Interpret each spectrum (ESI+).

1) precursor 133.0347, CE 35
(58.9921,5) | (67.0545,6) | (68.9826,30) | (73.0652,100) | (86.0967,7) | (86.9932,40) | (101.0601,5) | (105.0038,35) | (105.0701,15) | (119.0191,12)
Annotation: Reads as magnesium adduct ion (MgC3H9O4+). The spectrum may be mixed. RT 5.1 min.

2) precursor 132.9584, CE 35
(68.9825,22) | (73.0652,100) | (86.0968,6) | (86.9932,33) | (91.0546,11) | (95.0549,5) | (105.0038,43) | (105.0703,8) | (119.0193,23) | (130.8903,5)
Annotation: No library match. No confident formula. The spectrum may be mixed. RT 5.2 min.

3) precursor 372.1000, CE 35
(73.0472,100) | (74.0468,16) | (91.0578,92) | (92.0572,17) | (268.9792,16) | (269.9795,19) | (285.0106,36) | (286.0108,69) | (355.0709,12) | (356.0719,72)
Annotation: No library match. No confident formula. RT 5.2 min.

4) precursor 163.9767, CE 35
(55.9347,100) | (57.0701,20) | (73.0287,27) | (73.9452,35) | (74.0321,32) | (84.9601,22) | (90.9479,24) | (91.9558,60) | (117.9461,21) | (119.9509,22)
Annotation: Likely inorganic or metal-containing ion. RT 5.1 min.

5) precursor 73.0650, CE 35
(50.4046,32) | (55.0544,100) = C4H7+ | (58.0569,33) | (73.0652,86) = precursor
Annotation: Composition C4H9O+; not identified further. A better scan would help confirm this. RT 5.2 min.
Structure candidates for C4H8O [M+H]+, most likely first: 2-methylpropanal, CC(C)C=O: 0.13 | Butanone, CCC(C)=O: 0.07 | none of these: 0.80

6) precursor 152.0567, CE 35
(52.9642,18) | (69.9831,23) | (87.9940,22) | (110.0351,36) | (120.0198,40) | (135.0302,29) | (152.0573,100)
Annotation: Composition C5H6N5O+; not identified further. RT 5.1 min.

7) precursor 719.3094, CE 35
(128.0712,73) = C6H10NO2+ | (138.0555,59) = C7H8NO2+ | (173.0927,100) = C7H13N2O3+ | (199.1084,19) = C9H15N2O3+ | (239.1039,28) = C11H15N2O4+ | (262.1407,45) = C10H20N3O5+ | (301.1402,26) = C13H21N2O6+ | (302.1360,58) = C12H20N3O6+ | (391.1842,41) | (719.3121,60) = precursor
Annotation: Likely formula C29H46N6O15 ([M+H]+, ion C29H47N6O15+). Likely class: Carboxylic acids and derivatives. RT 5.2 min.
Structure candidates, most likely first: CC(=O)NC1C(O)OC(CO)C(O)C1OC(C)C(=O)NC(C)C(=O)NC(CCC(=O)NC(CCCC(N)C(=O)O)C(=O)NC(C)C(=O)O)C(=O)O as [M+H-H2O]+: 0.06 | CC(=O)NC1C2OCC(O2)C(O)C1OC(C)C(=O)NC(C)C(=O)NC(CCC(=O)NC(CCCC(N)C(=O)O)C(=O)NC(C)C(=O)O)C(=O)O as [M+H]+ (in silico): 0.06 | CC(=O)NC1C2OCC(O2)C(O)C1OC(C)C(=O)NC(C)C(=O)NC(CCC(=O)O)C(=O)NC(CCCC(N)C(=O)O)C(=O)NC(C)C(=O)O as [M+H]+: 0.03 | none of these: 0.85

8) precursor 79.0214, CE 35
(54.3350,5) | (58.1459,5) | (61.0109,21) = C2H5S+ | (61.6544,5) | (62.0188,5) | (63.0829,4) | (63.9981,100) | (66.8063,5) | (73.5495,5) | (79.0217,72) = precursor
Annotation: Dimethyl sulfoxide, C[S+](C)[O-]; C2H6OS, [M+H]+. No standard was run. RT 5.2 min.
Structure candidates for C2H6OS [M+H]+, most likely first: Dimethyl sulfoxide, C[S+](C)[O-]: 0.90 | none of these: 0.10

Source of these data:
Organism: Vibrio cholerae
Instrument: Thermo Fusion Orbitrap
Study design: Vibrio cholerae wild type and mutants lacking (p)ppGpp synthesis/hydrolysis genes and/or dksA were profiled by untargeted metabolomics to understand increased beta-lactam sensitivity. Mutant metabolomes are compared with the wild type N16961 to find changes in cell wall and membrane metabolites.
Strain: N16961 background
Method: rp pos
Material: bacterial cells
Run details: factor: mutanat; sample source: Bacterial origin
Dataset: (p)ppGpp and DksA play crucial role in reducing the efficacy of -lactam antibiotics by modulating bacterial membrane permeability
